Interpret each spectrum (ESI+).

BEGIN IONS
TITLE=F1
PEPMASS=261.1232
86.097 15
91.055 4 C7H7+
98.056 10
103.054 4 C8H7+
107.050 30 C7H7O+
116.072 29
119.047 5
120.080 40
130.065 4 C9H8N+
130.089 5
136.075 52 C8H10NO+
137.079 9
147.048 4
153.066 8 C7H9N2O2+
154.071 13
155.081 22 C7H11N2O2+
156.076 5
157.131 4
205.133 4 C12H17N2O+ (loss of C2O2)
233.123 7
244.166 9
261.124 100 C14H17N2O3+ (precursor)
END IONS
[M+H]+ of C14H16N2O3; probably cyclo(tyrosyl-prolyl), O=C1NC(Cc2ccc(O)cc2)C(=O)N2CCCC12 or a near isomer. Estimated probability 0.85. Retention time: 1.8 min.
Ranked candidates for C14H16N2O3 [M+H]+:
  cyclo(tyrosyl-prolyl), O=C1NC(Cc2ccc(O)cc2)C(=O)N2CCCC12 (85%)
  O=C1NC2CCCN(C2=O)C1Cc1ccc(O)cc1 (7%)
  not listed (8%)

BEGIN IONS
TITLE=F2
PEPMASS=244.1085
86.097 7
100.087 4
105.071 5
120.080 17
130.065 100 C9H8N+
131.063 4
136.075 12 C8H10NO+
154.071 4
157.109 5
END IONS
Ion C13H14N3O2+, likely [M+H]+ of C13H13N3O2; structure open. Estimated probability 0.80. Retention time: 1.7 min.

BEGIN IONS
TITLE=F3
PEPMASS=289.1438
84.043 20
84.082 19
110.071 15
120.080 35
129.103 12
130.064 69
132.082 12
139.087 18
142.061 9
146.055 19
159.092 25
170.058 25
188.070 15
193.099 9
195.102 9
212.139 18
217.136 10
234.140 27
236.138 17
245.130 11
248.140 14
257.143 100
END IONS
Low-mass fragments fit 142.061 C5H8N3O2+, 129.103 C6H13N2O+, 84.043 C4H6NO+. Retention time: 1.7 min.

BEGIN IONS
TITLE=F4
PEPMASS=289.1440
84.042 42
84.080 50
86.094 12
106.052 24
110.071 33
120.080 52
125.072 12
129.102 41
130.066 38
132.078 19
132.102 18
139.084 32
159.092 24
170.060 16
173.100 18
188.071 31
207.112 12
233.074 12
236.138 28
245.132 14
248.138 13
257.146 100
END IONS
Low-mass fragments fit 132.102 C6H14NO2+, 130.066 C9H8N+, 129.102 C6H13N2O+, 84.080 C5H10N+. Retention time: 1.7 min.

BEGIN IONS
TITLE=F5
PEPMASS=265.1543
86.097 6 C5H12N+
107.051 6
110.070 6
116.073 6
117.071 4
120.080 100
121.084 11
166.087 100 C9H12NO2+ (loss of C5H9NO)
167.088 16
219.154 7
265.155 34 C14H21N2O3+ (precursor)
END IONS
Ion C14H21N2O3+, likely [M+H]+ of C14H20N2O3; structure open. This scan alone may not settle the call. Estimated probability 0.87. Retention time: 1.7 min.
Ranked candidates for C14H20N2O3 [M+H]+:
  2-(5-aminopentanoylamino)-3-phenylpropanoic acid, NCCCCC(=O)NC(Cc1ccccc1)C(=O)O (17%)
  Valylphenylalanine, CC(C)C(N)C(=O)NC(Cc1ccccc1)C(=O)O (4%)
  Phenamide, CC(C)(N)CC(=O)NC(Cc1ccccc1)C(=O)O (3%)
  not listed (76%)

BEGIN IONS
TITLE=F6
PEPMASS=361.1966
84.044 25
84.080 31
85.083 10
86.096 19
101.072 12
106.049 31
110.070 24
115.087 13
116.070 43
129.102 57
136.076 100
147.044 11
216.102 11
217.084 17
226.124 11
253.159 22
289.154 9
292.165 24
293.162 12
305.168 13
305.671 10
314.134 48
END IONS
Ranked ion formulas (unconfirmed): C16H29N2O7+, score 0.24. Low-mass fragments fit 136.076 C8H10NO+, 129.102 C6H13N2O+, 116.070 C5H10NO2+, 115.087 C5H11N2O+, 106.049 C3H8NO3+, 86.096 C5H12N+, 84.080 C5H10N+, 84.044 C4H6NO+. Retention time: 1.8 min.

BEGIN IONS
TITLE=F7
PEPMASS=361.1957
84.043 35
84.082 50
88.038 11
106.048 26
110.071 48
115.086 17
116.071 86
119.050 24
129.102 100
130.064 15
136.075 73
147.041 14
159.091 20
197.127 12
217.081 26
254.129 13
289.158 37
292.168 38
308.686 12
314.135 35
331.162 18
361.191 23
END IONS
Low-mass fragments fit 159.091 C10H11N2+, 130.064 C9H8N+, 115.086 C5H11N2O+, 110.071 C5H8N3+. Retention time: 1.8 min.

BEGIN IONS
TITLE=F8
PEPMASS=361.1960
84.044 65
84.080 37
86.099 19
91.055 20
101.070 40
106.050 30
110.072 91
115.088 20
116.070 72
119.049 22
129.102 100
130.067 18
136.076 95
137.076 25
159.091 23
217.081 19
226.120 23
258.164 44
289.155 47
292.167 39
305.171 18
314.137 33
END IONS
Ranked ion formulas (unconfirmed): C16H29N2O7+, score 0.09. Low-mass fragments fit 159.091 C10H11N2+, 136.076 C8H10NO+, 116.070 C5H10NO2+, 106.050 C3H8NO3+, 101.070 C4H9N2O+, 91.055 C7H7+, 84.080 C5H10N+, 84.044 C4H6NO+. Retention time: 1.7 min.

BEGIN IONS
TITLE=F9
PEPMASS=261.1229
84.081 2 C5H10N+
86.098 7
91.057 2
98.059 7 C5H8NO+
107.049 14 C7H7O+
113.069 5
116.069 14
119.045 2 C3H7N2O3+
120.081 26
121.078 2
127.087 2 C6H11N2O+
136.075 41 C8H10NO+
147.044 3 C9H7O2+
153.064 2
154.073 9 C7H10N2O2+•
155.081 11 C7H11N2O2+
157.133 4
219.112 2 C12H15N2O2+ (loss of C2H2O)
233.128 6 C13H17N2O2+ (loss of CO)
244.164 6
251.912 2
261.123 100 C14H17N2O3+ (precursor)
END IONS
[M+H]+ of C14H16N2O3; probably cyclo(tyrosyl-prolyl), O=C1NC(Cc2ccc(O)cc2)C(=O)N2CCCC12 or a near isomer. Likely class: Carboxylic acids and derivatives. Estimated probability 0.86. Retention time: 1.7 min.
Ranked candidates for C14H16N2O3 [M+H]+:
  cyclo(tyrosyl-prolyl), O=C1NC(Cc2ccc(O)cc2)C(=O)N2CCCC12 (86%)
  O=C1NC2CCCN(C2=O)C1Cc1ccc(O)cc1 (7%)
  not listed (7%)

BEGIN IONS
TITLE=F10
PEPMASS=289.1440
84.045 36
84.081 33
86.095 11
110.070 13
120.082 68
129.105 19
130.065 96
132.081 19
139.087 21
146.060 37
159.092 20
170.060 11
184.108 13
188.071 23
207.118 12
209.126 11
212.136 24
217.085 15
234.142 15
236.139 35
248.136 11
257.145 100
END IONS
Low-mass fragments fit 159.092 C10H11N2+, 139.087 C7H11N2O+, 132.081 C9H10N+, 130.065 C9H8N+, 110.070 C5H8N3+, 84.081 C5H10N+, 84.045 C4H6NO+. Retention time: 1.7 min.

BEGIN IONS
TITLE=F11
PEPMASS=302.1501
86.096 8 C5H12N+
110.072 1 C5H8N3+
116.069 2 C5H10NO2+
118.065 2 C8H8N+
118.086 2 C5H12NO2+
125.070 2 C6H9N2O+
130.065 2 C9H8N+
132.081 2 C9H10N+
144.078 1
146.059 3
157.134 12
158.137 2
159.090 3 C10H11N2+
170.058 1
185.128 6
188.070 17 C11H10NO2+
189.074 1
205.097 22 C11H13N2O2+ (loss of C5H7NO)
206.100 3
256.148 2
261.120 1
302.150 100 C16H20N3O3+ (precursor)
END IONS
[M+H]+ of C16H19N3O3; a weak lead is prolyltryptophan, O=C(O)C(Cc1c[nH]c2ccccc12)NC(=O)C1CCCN1 or something close to it. Estimated probability 0.51. Retention time: 1.8 min.
Ranked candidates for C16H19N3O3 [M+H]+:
  prolyltryptophan, O=C(O)C(Cc1c[nH]c2ccccc12)NC(=O)C1CCCN1 (41%)
  not listed (59%)

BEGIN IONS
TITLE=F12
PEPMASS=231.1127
116.064 5
117.056 6
129.097 4
130.065 20 C9H8N+
143.072 42 C10H9N+•
144.080 7 C10H10N+ (loss of C3H5NO2)
146.062 4
154.064 8 C11H8N+ (loss of C2H7NO2)
156.079 9
157.087 19 C11H11N+•
158.096 100 C11H12N+ (loss of C2H3NO2)
159.098 16
167.074 10
168.081 18
187.067 4
188.068 13
214.084 33
215.088 5
231.115 21 C13H15N2O2+ (precursor)
END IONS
Tentatively Tetrahydroharman-3-carboxylic acid, CC1NC(C(=O)O)Cc2c1[nH]c1ccccc21 (C13H14N2O2, [M+H]+). This scan alone may not settle the call. Estimated probability 0.70. Retention time: 1.7 min.
Ranked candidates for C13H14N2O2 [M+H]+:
  Tetrahydroharman-3-carboxylic acid, CC1NC(C(=O)O)Cc2c1[nH]c1ccccc21 (70%)
  not listed (30%)

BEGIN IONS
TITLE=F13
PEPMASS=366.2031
84.082 5
86.096 48 C5H12N+
101.072 5
103.053 5 C8H7+
106.046 4
110.070 6 C5H8N3+
120.081 100
121.084 5
136.075 7 C8H10NO+
159.106 4
219.135 10 C9H19N2O4+
233.164 81 C14H21N2O+
234.168 7
235.124 6
251.149 4
261.163 18
END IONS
[M+H]+ of C18H27N3O5; a weak lead is Phe-Leu-Ser, CC(C)CC(NC(=O)C(N)Cc1ccccc1)C(=O)NC(CO)C(=O)O or something close to it. Estimated probability 0.52. Retention time: 1.8 min.
Ranked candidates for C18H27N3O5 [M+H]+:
  Phe-Ile-Ser, CCC(C)C(NC(=O)C(N)Cc1ccccc1)C(=O)NC(CO)C(=O)O (17%)
  Phe-Leu-Ser, CC(C)CC(NC(=O)C(N)Cc1ccccc1)C(=O)NC(CO)C(=O)O (17%)
  Leu-Phe-Ser, CC(C)CC(N)C(=O)NC(Cc1ccccc1)C(=O)NC(CO)C(=O)O (3%)
  not listed (63%)

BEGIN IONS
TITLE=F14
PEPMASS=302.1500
84.042 1
86.096 4 C5H12N+
116.071 1 C5H10NO2+
118.065 1 C8H8N+
125.069 3
130.064 2
132.081 1 C9H10N+
146.059 5 C9H8NO+
147.062 1
157.133 11
158.139 2
159.090 2
170.063 2
185.132 1 C14H17+
188.071 21 C11H10NO2+
189.074 4
205.097 22 C11H13N2O2+ (loss of C5H7NO)
206.102 2
256.148 2
261.125 1
284.141 2
302.150 100 C16H20N3O3+ (precursor)
END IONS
[M+H]+ of C16H19N3O3; a weak lead is prolyltryptophan, O=C(O)C(Cc1c[nH]c2ccccc12)NC(=O)C1CCCN1 or something close to it. Estimated probability 0.50. Retention time: 1.7 min.
Ranked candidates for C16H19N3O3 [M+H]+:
  prolyltryptophan, O=C(O)C(Cc1c[nH]c2ccccc12)NC(=O)C1CCCN1 (41%)
  not listed (59%)

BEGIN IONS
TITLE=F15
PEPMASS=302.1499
86.097 8 C5H12N+
116.069 4
117.072 2
118.061 2 C3H8N3O2+
125.072 2 C6H9N2O+
130.065 5 C9H8N+
132.080 2 C9H10N+
136.073 3
142.067 1
146.058 5
147.059 1
157.135 10
158.137 2
159.090 3
188.069 16 C11H10NO2+
189.068 2
205.096 28 C11H13N2O2+ (loss of C5H7NO)
229.154 2
256.145 2 C15H18N3O+ (loss of CH2O2)
261.125 3
276.180 3
302.150 100 C16H20N3O3+ (precursor)
END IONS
Ion C16H20N3O3+, likely [M+H]+ of C16H19N3O3; structure open. This scan alone may not settle the call. Estimated probability 0.78. Retention time: 1.7 min.
Ranked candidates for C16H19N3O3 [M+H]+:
  prolyltryptophan, O=C(O)C(Cc1c[nH]c2ccccc12)NC(=O)C1CCCN1 (14%)
  not listed (86%)

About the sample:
Instrument: maXis
Sample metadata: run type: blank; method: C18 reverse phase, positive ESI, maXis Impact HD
Data set: HMP cultures full set
Repository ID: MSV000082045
